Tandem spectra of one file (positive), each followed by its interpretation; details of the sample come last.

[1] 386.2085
strong (>30%): 313.1196 [C15H22O5P+] 369.1832 [C19H30O5P+]
medium (5-30%): 83.0504 257.0567 [C11H14O5P+] 386.2087 [precursor]
weak (<5%): 175.0156 [C6H8O4P+]
Interpretation: Tentative composition C19H33NO5P+. Estimated probability 0.57. RT 0.8 min.

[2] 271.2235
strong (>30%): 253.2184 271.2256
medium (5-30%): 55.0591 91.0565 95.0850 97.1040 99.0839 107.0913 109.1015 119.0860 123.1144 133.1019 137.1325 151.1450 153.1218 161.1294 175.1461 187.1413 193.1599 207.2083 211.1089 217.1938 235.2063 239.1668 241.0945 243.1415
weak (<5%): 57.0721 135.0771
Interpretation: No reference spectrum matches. Formula: undetermined. RT 0.7 min.

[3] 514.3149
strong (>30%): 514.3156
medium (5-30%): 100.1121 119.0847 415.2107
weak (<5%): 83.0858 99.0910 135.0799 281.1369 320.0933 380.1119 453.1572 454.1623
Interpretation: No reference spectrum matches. Ranked ion formulas (unconfirmed): C30H44NO6+ (score 0.46, explains 71%). Small ions: 119.0847 C9H11+, 100.1121 C6H14N+, 83.0858 C6H11+. RT 0.7 min.

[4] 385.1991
strong (>30%): 133.0639 [C9H9O+] 251.1270 [C14H19O4+]
medium (5-30%): 367.1941 385.1990 [precursor]
weak (<5%): 119.0857
Interpretation: Ion C23H29O5+, likely [M+H]+ of C23H28O5; structure open. Estimated probability 0.86. RT 0.9 min.

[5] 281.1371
strong (>30%): 107.0852 [C8H11+] 135.0799 [C9H11O+] 281.1380 [precursor]
medium (5-30%): 69.0345 85.0288 [C4H5O2+] 91.0536 [C7H7+] 105.0694 [C8H9+] 119.0858 [C9H11+] 129.0543 [C6H9O3+] 133.0633 147.0645 [C6H11O4+] 149.0232 [C8H5O3+] 150.0260 151.0279
weak (<5%): 57.0355 83.0494 111.0433 [C6H7O2+] 207.0912
Interpretation: Ion C15H21O5+, likely [M+H]+ of C15H20O5; structure open. Estimated probability 0.75. RT 0.7 min.

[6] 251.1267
strong (>30%): 133.0643 [C9H9O+] 149.0223 [C8H5O3+]
medium (5-30%): 105.0694 [C8H9+] 177.0540 [C10H9O3+] 251.1276 [precursor]
weak (<5%): 117.0921 121.0274 236.1186
Interpretation: Ion C14H19O4+, likely [M+H]+ of C14H18O4; structure open. Class: Benzene and substituted derivatives. Estimated probability 0.80. RT 0.9 min.

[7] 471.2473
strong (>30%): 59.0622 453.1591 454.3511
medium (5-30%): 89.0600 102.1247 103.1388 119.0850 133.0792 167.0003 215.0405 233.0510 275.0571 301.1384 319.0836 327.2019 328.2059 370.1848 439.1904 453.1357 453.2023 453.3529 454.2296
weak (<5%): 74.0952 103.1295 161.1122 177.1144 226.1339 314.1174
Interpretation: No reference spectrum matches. Formula: undetermined. Small ions: 119.0850 C9H11+, 89.0600 C4H9O2+. RT 0.8 min.

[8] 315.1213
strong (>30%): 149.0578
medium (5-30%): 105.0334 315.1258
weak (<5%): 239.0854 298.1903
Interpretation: Composition C18H19O5+; not identified further. A better scan would help confirm this. Much of the strong signal is not assigned to this ion. RT 0.7 min.

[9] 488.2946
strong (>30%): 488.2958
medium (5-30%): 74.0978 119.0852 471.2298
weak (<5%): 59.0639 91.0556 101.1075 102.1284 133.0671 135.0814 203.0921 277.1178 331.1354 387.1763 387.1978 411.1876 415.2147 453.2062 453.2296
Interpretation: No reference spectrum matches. Formula: undetermined. Small ions: 119.0852 C9H11+, 102.1284 C6H16N+. RT 0.8 min.

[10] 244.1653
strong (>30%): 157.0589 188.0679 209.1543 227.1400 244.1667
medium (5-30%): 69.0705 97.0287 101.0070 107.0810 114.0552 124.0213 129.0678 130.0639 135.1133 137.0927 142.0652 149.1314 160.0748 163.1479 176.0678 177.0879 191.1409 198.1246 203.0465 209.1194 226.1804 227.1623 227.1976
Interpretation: Tentative composition C11H22N3O3+. A better scan would help confirm this. Much of the strong signal is not assigned to this ion. RT 0.5 min.

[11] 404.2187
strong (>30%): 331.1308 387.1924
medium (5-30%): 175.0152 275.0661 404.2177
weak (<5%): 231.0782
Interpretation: Reads as metal adduct ion. Estimated probability 0.57. RT 0.8 min.

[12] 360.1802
strong (>30%): 163.0750 [C10H11O2+]
medium (5-30%): 105.0338 [C7H5O+] 343.1544 [C20H23O5+] 360.1796 [precursor]
Interpretation: [M+NH4]+ of C20H22O5; a weak lead is Di(propylene glycol) dibenzoate, CC(COCC(C)OC(=O)c1ccccc1)OC(=O)c1ccccc1 or something close to it. Estimated probability 0.58. RT 0.9 min.
Structure candidates for C20H22O5 [M+NH4]+, most likely first: Di(propylene glycol) dibenzoate, CC(COCC(C)OC(=O)c1ccccc1)OC(=O)c1ccccc1 (0.40) | 3-(3-benzoyloxypropoxy)propyl benzoate, O=C(OCCCOCCCOC(=O)c1ccccc1)c1ccccc1 (0.08) | 2-(2-benzoyloxypropoxy)propyl benzoate, CC(COC(=O)c1ccccc1)OCC(C)OC(=O)c1ccccc1 (0.04) | 2-(1-benzoyloxypropan-2-yloxy)propyl benzoate, CC(COC(=O)c1ccccc1)OC(C)COC(=O)c1ccccc1 (0.03) | not listed (0.45)

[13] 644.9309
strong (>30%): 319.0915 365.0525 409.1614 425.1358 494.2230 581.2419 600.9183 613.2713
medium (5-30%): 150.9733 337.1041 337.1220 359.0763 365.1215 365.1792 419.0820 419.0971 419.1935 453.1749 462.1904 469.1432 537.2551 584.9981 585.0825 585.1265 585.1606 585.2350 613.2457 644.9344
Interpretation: Reads as inorganic or metal-containing ion. A better scan would help confirm this. Estimated probability 0.77. RT 0.5 min.

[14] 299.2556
strong (>30%): 130.9385 186.9997 281.2460 [C18H33O2+]
medium (5-30%): 69.0735 81.0702 [C6H9+] 95.0852 [C7H11+] 96.9508 102.1288 107.0868 109.0998 121.1011 [C9H13+] 123.1210 129.0553 [C6H9O3+] 135.0804 [C9H11O+] 147.0670 147.1196 165.0741 165.1669 175.1468 198.1090 221.1946 243.0645 245.2212 263.2366 [C18H31O+] 267.1925 281.1998 282.1561 299.2539
Interpretation: Ion C18H35O3+, likely [M+H]+ of C18H34O3; structure open. Class: Fatty Acyls. Estimated probability 0.80. RT 0.9 min.
Structure candidates for C18H34O3 [M+H]+, most likely first: 10-Oxooctadecanoic acid, CCCCCCCCC(=O)CCCCCCCCC(=O)O (0.11) | 12-Oxooctadecanoic acid, CCCCCCC(=O)CCCCCCCCCCC(=O)O (0.07) | 4-Oxooctadecanoic acid, CCCCCCCCCCCCCCC(=O)CCC(=O)O (0.04) | not listed (0.78)

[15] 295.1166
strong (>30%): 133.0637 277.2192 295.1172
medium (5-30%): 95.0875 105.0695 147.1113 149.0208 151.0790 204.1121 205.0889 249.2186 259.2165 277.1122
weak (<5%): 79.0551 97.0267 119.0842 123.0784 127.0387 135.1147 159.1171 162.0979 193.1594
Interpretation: Composition C15H19O6+; not identified further. A better scan would help confirm this. RT 0.7 min.

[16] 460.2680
strong (>30%): 119.0850 [C9H11+] 415.2101 [C24H31O6+] 460.2683 [precursor]
medium (5-30%): 135.0791 443.2040
weak (<5%): 281.1375 [C15H21O5+]
Interpretation: Tentative composition C26H38NO6+. Estimated probability 0.59. RT 0.6 min.

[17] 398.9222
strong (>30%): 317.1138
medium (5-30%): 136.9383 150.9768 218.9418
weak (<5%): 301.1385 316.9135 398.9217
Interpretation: Reads as inorganic or metal-containing ion. A better scan would help confirm this. Estimated probability 0.77. RT 0.5 min.

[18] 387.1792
strong (>30%): 105.0701 [C8H9+] 387.1805 [precursor]
medium (5-30%): 121.0644 [C8H9O+] 160.8994 319.0955
weak (<5%): 119.0484 267.1221 [C14H19O5+] 281.1014 325.1014
Interpretation: [M+H]+ of C22H26O6; best candidate, uncertain: Cc1ccc(C2OC3COC(c4ccc(C)cc4)OC3C(C(O)CO)O2)cc1. Estimated probability 0.56. RT 0.5 min.
Structure candidates for C22H26O6 [M+H]+, most likely first: Cc1ccc(C2OC3COC(c4ccc(C)cc4)OC3C(C(O)CO)O2)cc1 (0.56) | Cc1ccccc1C1(C)OC2COC(c3ccccc3)OC2C(C(O)CO)O1 (0.04) | Cc1ccc(C2OCC(C3OC(c4ccc(C)cc4)OC3C(O)CO)O2)cc1 (0.04) | Cc1cccc(C2OC3COC(c4cccc(C)c4)OC3C(C(O)CO)O2)c1 (0.03) | not listed (0.33)

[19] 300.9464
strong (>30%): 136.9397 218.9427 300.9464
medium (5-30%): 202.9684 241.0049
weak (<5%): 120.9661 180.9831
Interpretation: Reads as inorganic or metal-containing ion. Estimated probability 0.80. RT 0.5 min.

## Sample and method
Organism or sample type: Mus musculus
Study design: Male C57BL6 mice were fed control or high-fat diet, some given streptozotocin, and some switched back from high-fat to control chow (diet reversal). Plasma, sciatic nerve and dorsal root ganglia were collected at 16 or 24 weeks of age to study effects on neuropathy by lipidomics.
Sample metadata: material: plasma; strain: C57BL/6; time: 16 weeks of age; treatment: control diet
Study: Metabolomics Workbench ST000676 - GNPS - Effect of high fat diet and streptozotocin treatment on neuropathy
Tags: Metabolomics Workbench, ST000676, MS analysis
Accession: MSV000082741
